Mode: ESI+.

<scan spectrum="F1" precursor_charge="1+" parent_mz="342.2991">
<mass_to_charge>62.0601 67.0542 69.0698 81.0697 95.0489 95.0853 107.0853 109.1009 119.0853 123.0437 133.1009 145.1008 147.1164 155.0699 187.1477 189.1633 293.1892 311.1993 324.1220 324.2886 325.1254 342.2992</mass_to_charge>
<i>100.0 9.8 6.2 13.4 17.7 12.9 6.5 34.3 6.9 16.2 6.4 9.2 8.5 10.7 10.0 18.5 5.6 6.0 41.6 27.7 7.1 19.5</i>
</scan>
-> Ion C20H40NO3+, likely [M+H]+ of C20H39NO3; structure open. Class: Organonitrogen compounds. Elutes at 5.8 min.
Peak assignments: 342.2992 = C20H40NO3+ (precursor); 324.2886 = C20H38NO2+ loss of H2O; 187.1477 = C14H19+ loss of C6H21NO3; 155.0699 = C8H11O3+ loss of C12H29N; 147.1164 = C11H15+ loss of C9H25NO3; 145.1008 = C11H13+ loss of C9H27NO3; 133.1009 = C10H13+; 123.0437 = C7H7O2+; 119.0853 = C9H11+; 109.1009 = C8H13+; 107.0853 = C8H11+; 95.0853 = C7H11+; 95.0489 = C6H7O+; 81.0697 = C6H9+; 69.0698 = C5H9+; 67.0542 = C5H7+; 62.0601 = C2H8NO+

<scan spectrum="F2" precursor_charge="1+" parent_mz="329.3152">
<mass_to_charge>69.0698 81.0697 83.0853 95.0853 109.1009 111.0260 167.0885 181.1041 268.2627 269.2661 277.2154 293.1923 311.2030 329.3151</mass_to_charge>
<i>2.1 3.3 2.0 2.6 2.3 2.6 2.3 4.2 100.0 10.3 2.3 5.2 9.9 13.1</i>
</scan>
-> Likely N,N-dimethyl-3-(tetradecanoylamino)propan-1-amine oxide, CCCCCCCCCCCCCC(=O)NCCC[N+](C)(C)[O-] or a close isomer (C19H40N2O2, [M+H]+). Class: Fatty Acyls. Elutes at 5.9 min.
Peak assignments: 329.3151 = C19H41N2O2+ (precursor); 268.2627 = C17H34NO+ loss of C2H7NO
Candidates for C19H40N2O2 [M+H]+, with the chance of each: N,N-dimethyl-3-(tetradecanoylamino)propan-1-amine oxide, CCCCCCCCCCCCCC(=O)NCCC[N+](C)(C)[O-] (70%); other (30%)

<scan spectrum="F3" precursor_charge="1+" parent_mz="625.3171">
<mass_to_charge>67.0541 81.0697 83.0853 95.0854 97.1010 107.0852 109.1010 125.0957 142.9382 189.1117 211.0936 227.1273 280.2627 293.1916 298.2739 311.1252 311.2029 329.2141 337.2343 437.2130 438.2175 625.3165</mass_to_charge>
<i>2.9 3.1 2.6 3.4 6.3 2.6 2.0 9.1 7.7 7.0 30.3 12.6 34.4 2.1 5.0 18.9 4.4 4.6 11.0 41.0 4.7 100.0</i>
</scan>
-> Tentative composition C30H50NaO12+. Elutes at 5.8 min.
Peak assignments: 625.3165 = C30H50NaO12+ (precursor); 437.2130 = C21H34NaO8+ loss of C9H16O4; 337.2343 = C18H34NaO4+; 227.1273 = C12H19O4+; 211.0936 = C9H16NaO4+; 189.1117 = C9H17O4+; 125.0957 = C8H13O+; 109.1010 = C8H13+; 107.0852 = C8H11+; 97.1010 = C7H13+; 95.0854 = C7H11+; 83.0853 = C6H11+; 81.0697 = C6H9+; 67.0541 = C5H7+

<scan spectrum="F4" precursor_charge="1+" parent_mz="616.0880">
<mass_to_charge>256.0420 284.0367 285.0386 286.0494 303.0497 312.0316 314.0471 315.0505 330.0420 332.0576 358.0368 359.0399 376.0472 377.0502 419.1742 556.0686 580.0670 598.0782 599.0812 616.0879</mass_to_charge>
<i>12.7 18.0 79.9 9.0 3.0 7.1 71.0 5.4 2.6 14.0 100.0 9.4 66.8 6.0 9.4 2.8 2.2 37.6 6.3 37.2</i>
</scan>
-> Precursor loses H2O to 598.0782. Formula candidates: C20H27NO19P+ (93% of fragment height). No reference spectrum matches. Elutes at 5.9 min.

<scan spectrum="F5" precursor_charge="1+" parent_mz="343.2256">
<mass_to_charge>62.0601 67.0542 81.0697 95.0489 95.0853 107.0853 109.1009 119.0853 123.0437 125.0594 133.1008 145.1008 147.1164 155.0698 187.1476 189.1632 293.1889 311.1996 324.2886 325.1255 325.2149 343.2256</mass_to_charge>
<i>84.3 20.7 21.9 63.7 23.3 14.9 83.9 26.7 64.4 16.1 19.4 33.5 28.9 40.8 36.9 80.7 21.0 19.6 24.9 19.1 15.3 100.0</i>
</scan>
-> Composition C22H31O3+; not identified further. Elutes at 5.8 min.
Peak assignments: 343.2256 = C22H31O3+ (precursor); 325.2149 = C22H29O2+ loss of H2O; 311.1996 = C21H27O2+ loss of CH4O; 293.1889 = C21H25O+ loss of CH6O2; 189.1632 = C14H21+ loss of C8H10O3; 187.1476 = C14H19+ loss of C8H12O3; 155.0698 = C8H11O3+ loss of C14H20; 147.1164 = C11H15+ loss of C11H16O3; 145.1008 = C11H13+ loss of C11H18O3; 133.1008 = C10H13+; 125.0594 = C7H9O2+; 123.0437 = C7H7O2+; 119.0853 = C9H11+; 109.1009 = C8H13+; 107.0853 = C8H11+; 95.0853 = C7H11+; 95.0489 = C6H7O+; 81.0697 = C6H9+; 67.0542 = C5H7+

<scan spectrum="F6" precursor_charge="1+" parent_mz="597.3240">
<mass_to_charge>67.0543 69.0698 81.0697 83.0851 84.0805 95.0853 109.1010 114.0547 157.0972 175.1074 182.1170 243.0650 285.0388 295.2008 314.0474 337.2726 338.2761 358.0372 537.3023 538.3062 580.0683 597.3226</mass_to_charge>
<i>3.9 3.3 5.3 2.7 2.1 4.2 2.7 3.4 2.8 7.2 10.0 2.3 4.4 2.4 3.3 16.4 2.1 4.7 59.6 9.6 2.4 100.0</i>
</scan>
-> Ion C29H50NaO11+, likely [M+Na]+ of C29H50O11; structure open. A better scan would help confirm this. Elutes at 5.9 min.
Peak assignments: 597.3226 = C29H50NaO11+ (precursor); 537.3023 = C27H46NaO9+ loss of C2H4O2; 337.2726 = C21H37O3+; 109.1010 = C8H13+; 95.0853 = C7H11+; 83.0851 = C6H11+; 81.0697 = C6H9+; 69.0698 = C5H9+; 67.0543 = C5H7+

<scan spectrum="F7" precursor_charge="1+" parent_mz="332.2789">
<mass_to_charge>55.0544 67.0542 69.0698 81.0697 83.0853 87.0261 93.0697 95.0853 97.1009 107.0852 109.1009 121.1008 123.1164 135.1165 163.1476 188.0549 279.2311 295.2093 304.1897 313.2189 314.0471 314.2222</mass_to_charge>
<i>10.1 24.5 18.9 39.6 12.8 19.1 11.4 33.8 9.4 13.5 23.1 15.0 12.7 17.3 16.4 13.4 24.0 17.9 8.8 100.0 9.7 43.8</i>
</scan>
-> Tentative composition C18H38NO4+. This ion alone may not settle the call. Elutes at 5.9 min.
Peak assignments: 279.2311 = C18H31O2+ loss of 2 H2O + NH3; 163.1476 = C12H19+ loss of C6H19NO4; 135.1165 = C10H15+ loss of C8H23NO4; 123.1164 = C9H15+; 109.1009 = C8H13+; 107.0852 = C8H11+; 97.1009 = C7H13+; 95.0853 = C7H11+; 93.0697 = C7H9+; 83.0853 = C6H11+; 81.0697 = C6H9+; 69.0698 = C5H9+; 67.0542 = C5H7+; 55.0544 = C4H7+

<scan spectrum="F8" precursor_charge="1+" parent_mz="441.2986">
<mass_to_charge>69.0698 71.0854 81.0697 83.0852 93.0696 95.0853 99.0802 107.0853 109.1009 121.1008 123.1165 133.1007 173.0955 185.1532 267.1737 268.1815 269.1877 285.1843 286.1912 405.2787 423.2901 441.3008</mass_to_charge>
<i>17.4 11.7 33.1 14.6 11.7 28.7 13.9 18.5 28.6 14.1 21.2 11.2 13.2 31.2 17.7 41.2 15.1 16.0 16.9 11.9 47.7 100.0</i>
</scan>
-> Ion C28H41O4+, likely [M+H]+ of C28H40O4; structure open. Class: Steroids and steroid derivatives. Elutes at 5.8 min.
Peak assignments: 441.3008 = C28H41O4+ (precursor); 405.2787 = C28H37O2+ loss of 2 H2O; 286.1912 = C19H26O2+•; 285.1843 = C19H25O2+ loss of C9H16O2; 268.1815 = C19H24O+•; 267.1737 = C19H23O+ loss of C9H18O3; 185.1532 = C11H21O2+; 173.0955 = C12H13O+; 133.1007 = C10H13+; 123.1165 = C9H15+; 109.1009 = C8H13+; 107.0853 = C8H11+; 99.0802 = C6H11O+; 95.0853 = C7H11+; 93.0696 = C7H9+; 83.0852 = C6H11+; 81.0697 = C6H9+; 71.0854 = C5H11+; 69.0698 = C5H9+
Candidates for C28H40O4 [M+H]+, with the chance of each: CC(C=CC(C)C1CCC2C3=C(CCC21C)C1(C)CCC(O)CC1=CC3=O)C(C)C(=O)O (in silico) (11%); other (89%)

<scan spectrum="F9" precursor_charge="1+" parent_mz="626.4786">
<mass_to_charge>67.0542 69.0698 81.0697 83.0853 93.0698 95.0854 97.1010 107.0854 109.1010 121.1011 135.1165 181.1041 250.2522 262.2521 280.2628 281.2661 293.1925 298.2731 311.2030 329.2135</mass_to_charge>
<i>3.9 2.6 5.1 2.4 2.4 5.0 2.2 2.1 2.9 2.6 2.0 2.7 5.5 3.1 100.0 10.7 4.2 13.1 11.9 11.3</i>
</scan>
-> Small ions: 81.0697 C6H9+. Formula candidates: C36H68NO5S+ (94% of fragment height). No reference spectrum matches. Elutes at 5.9 min.

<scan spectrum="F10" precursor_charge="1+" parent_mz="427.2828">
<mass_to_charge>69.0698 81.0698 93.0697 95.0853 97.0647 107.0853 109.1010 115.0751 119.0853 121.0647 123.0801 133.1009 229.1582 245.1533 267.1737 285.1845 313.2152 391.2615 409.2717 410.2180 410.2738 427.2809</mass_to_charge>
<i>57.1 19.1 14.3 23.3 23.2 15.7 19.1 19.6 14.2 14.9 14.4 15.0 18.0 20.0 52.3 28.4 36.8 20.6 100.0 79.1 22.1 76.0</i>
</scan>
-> Tentative composition C27H39O4+. Elutes at 5.9 min.
Peak assignments: 427.2809 = C27H39O4+ (precursor); 409.2717 = C27H37O3+ loss of H2O; 391.2615 = C27H35O2+ loss of 2 H2O; 313.2152 = C21H29O2+ loss of C6H10O2; 285.1845 = C19H25O2+ loss of C8H14O2; 267.1737 = C19H23O+ loss of C8H16O3; 245.1533 = C16H21O2+ loss of C11H18O2; 229.1582 = C16H21O+ loss of C11H18O3; 133.1009 = C10H13+; 123.0801 = C8H11O+; 121.0647 = C8H9O+; 119.0853 = C9H11+; 115.0751 = C6H11O2+; 109.1010 = C8H13+; 107.0853 = C8H11+; 97.0647 = C6H9O+; 95.0853 = C7H11+; 93.0697 = C7H9+; 81.0698 = C6H9+; 69.0698 = C5H9+

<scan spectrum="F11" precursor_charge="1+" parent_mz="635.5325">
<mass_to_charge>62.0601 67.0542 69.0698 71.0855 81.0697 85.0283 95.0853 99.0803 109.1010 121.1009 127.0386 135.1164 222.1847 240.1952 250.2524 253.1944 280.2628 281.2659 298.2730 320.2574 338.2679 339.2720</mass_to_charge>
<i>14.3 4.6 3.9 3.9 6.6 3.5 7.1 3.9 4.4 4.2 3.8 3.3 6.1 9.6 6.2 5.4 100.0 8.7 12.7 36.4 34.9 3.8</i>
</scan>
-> Small ions: 95.0853 C7H11+, 81.0697 C6H9+, 62.0601 C2H8NO+. Formula candidates: C38H71N2O5+ (92% of fragment height). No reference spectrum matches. Elutes at 5.9 min.

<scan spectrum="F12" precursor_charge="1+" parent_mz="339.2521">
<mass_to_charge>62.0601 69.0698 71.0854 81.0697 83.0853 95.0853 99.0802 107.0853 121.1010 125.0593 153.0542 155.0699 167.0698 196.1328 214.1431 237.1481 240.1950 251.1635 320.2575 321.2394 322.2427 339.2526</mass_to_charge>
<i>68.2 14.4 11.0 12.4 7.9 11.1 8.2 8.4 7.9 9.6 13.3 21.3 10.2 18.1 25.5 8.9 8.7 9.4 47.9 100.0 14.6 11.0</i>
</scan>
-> Ion C20H35O4+, likely [M+H]+ of C20H34O4; structure open. Elutes at 6.0 min.

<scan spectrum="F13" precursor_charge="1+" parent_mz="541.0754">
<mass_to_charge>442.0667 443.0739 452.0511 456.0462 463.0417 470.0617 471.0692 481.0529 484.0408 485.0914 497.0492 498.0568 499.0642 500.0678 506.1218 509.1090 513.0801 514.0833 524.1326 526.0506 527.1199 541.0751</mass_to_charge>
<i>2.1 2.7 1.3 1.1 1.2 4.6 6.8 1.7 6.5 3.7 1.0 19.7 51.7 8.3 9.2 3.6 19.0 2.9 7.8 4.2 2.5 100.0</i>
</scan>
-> Ion C29H17O11+, likely [M+H]+ of C29H16O11; structure open. Elutes at 5.9 min.
Peak assignments: 541.0751 = C29H17O11+ (precursor); 513.0801 = C28H17O10+ loss of CO; 499.0642 = C27H15O10+ loss of C2H2O; 498.0568 = C27H14O10+•; 471.0692 = C26H15O9+ loss of C3H2O2; 443.0739 = C25H15O8+ loss of C4H2O3

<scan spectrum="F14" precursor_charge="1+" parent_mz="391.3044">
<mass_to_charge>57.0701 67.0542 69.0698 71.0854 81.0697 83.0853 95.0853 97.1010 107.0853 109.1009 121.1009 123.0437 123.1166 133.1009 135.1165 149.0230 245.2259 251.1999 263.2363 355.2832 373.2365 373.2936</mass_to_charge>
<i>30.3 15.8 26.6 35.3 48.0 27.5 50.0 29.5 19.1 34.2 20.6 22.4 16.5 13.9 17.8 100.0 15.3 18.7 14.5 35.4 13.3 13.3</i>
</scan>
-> Ion C21H43O6+, likely [M+H]+ of C21H42O6; structure open. Class: Fatty Acyls. Elutes at 5.8 min.
Peak assignments: 373.2936 = C21H41O5+ loss of H2O; 355.2832 = C21H39O4+ loss of 2 H2O; 263.2363 = C18H31O+ loss of C3H12O5; 245.2259 = C18H29+ loss of C3H14O6; 135.1165 = C10H15+; 133.1009 = C10H13+; 123.1166 = C9H15+; 123.0437 = C7H7O2+; 109.1009 = C8H13+; 107.0853 = C8H11+; 97.1010 = C7H13+; 95.0853 = C7H11+; 83.0853 = C6H11+; 81.0697 = C6H9+; 71.0854 = C5H11+; 69.0698 = C5H9+; 67.0542 = C5H7+; 57.0701 = C4H9+

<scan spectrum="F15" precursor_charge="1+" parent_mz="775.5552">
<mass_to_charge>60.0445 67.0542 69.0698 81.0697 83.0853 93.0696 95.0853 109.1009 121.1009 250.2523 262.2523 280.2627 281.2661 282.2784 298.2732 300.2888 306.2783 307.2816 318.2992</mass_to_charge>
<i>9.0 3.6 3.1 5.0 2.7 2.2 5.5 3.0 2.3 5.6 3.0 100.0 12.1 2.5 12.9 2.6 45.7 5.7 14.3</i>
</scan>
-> Small ions: 95.0853 C7H11+, 60.0445 C2H6NO+. Formula: undetermined. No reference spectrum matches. Elutes at 5.9 min.

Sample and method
Sample origin: Alternaria
Mass spectrometer: Q Exactive
Study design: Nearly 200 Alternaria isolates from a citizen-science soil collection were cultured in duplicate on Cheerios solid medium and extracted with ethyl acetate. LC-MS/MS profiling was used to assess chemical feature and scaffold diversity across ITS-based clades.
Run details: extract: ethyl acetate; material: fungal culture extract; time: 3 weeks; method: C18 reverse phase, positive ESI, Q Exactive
Title: Chemical and Genetic Fungal Diversity
